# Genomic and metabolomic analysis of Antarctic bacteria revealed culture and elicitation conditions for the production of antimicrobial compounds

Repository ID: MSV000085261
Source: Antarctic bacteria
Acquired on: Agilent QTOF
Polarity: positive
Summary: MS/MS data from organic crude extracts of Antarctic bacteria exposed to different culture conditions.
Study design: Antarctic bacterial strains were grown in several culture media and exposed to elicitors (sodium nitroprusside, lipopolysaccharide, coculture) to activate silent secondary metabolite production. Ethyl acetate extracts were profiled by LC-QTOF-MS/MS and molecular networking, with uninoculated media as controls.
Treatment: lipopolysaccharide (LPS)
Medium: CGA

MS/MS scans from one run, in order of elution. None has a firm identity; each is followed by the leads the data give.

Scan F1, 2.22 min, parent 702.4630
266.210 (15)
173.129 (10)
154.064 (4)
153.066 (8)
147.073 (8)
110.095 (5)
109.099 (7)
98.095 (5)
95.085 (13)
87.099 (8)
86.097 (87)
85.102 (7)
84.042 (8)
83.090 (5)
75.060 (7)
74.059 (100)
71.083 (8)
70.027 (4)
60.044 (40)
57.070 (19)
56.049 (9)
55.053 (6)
By mass alone: 98.095 C6H12N+, 95.085 C7H11+, 86.097 C5H12N+, 85.102 C6H13+, 74.059 C3H8NO+, 60.044 C2H6NO+, 57.070 C4H9+, 56.049 C3H6N+, 55.053 C4H7+. Often a marker: 86.097 (leucine or isoleucine immonium); isomers are possible.

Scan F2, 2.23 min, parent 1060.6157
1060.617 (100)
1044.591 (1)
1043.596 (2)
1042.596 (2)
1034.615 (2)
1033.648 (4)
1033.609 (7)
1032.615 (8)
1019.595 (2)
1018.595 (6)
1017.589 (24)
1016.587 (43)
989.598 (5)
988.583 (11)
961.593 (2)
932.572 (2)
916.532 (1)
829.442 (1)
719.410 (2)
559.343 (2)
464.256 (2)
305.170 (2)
Neutral losses: HCN to 1033.609, CO to 1032.615.

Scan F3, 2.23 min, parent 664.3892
453.240 (23)
452.230 (22)
434.222 (23)
365.198 (100)
340.184 (24)
340.107 (37)
319.195 (43)
310.134 (18)
278.175 (23) C16H24NO3+
241.079 (25)
234.151 (28)
227.095 (67)
226.108 (20)
223.028 (29)
215.061 (25)
212.104 (20)
211.070 (30)
182.052 (18)
149.066 (31)
128.031 (32) C3H7NNaO3+
127.048 (18)
72.081 (19) C4H10N+
Best ion formula, uncertain: C31H55N5NaO9+. This ion alone may not settle the call. Estimated probability 0.65.

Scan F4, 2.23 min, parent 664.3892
452.232 (43)
435.230 (15)
406.232 (27)
391.222 (16)
378.201 (15)
367.209 (17)
366.213 (16)
365.202 (100)
347.194 (21)
341.124 (19)
310.098 (19)
280.084 (15)
250.073 (17)
238.115 (17)
227.101 (40)
211.066 (30) C4H11N4O6+
182.044 (17)
167.041 (18)
138.015 (17)
128.029 (73)
94.063 (16) C4H9NNa+
86.095 (18) C5H12N+
Best ion formula, uncertain: C31H55N5NaO9+. This ion alone may not settle the call. Estimated probability 0.75.

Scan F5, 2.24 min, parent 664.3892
452.237 (41)
435.218 (14)
433.246 (14)
422.232 (16)
406.231 (39)
377.209 (13) C20H29N2O5+
366.204 (25)
365.201 (100)
364.194 (14)
347.191 (39)
335.197 (20)
319.198 (35)
313.139 (19)
278.166 (19) C18H20N3+
241.079 (15)
241.042 (32)
227.103 (26)
215.061 (29)
211.070 (21)
151.081 (14)
128.031 (66) C3H7NNaO3+
110.019 (33)
Best ion formula, uncertain: C31H55N5NaO9+. This ion alone may not settle the call. Estimated probability 0.75.

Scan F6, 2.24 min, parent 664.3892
452.229 (55)
416.262 (18)
365.201 (100)
360.185 (19)
348.178 (32)
347.195 (24)
345.173 (19)
320.195 (25)
319.195 (36)
317.176 (19)
260.123 (18)
242.075 (19)
241.037 (33)
227.094 (46)
215.068 (25)
211.067 (63)
198.096 (23)
189.057 (19)
166.081 (18) C4H12N3O4+
128.030 (60) C3H7NNaO3+
110.020 (29) C3H5NNaO2+
72.083 (23)
Best ion formula, uncertain: C31H55N5NaO9+. This ion alone may not settle the call. Estimated probability 0.59.

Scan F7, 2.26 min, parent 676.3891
478.247 (63)
460.235 (42)
448.265 (16)
414.227 (30)
392.215 (24)
391.216 (100)
380.176 (26)
373.203 (36)
345.215 (21)
340.109 (20)
329.210 (21)
326.162 (19)
241.049 (39)
239.101 (19)
227.097 (69) C5H15N4O6+
215.066 (18)
211.070 (63)
193.058 (19) C7H10N2NaO3+
151.007 (28)
136.074 (18)
128.032 (31)
83.028 (21)
C32H55N5NaO9+; most likely C32H55N5O9 as [M+Na]+. No structure assigned. This ion alone may not settle the call. Estimated probability 0.73.

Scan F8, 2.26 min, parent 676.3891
478.262 (31)
478.244 (42)
460.238 (43)
432.235 (36)
416.239 (22)
409.196 (28)
392.235 (38)
391.217 (100)
373.204 (62)
346.211 (23)
345.210 (29)
340.104 (27)
326.173 (31)
286.183 (24) C10H25N5NaO3+
281.106 (50)
248.103 (22)
241.039 (60)
227.098 (85)
211.068 (29)
211.026 (23)
128.029 (61)
82.025 (26)
C32H55N5NaO9+; most likely C32H55N5O9 as [M+Na]+. No structure assigned. This ion alone may not settle the call. Estimated probability 0.76.
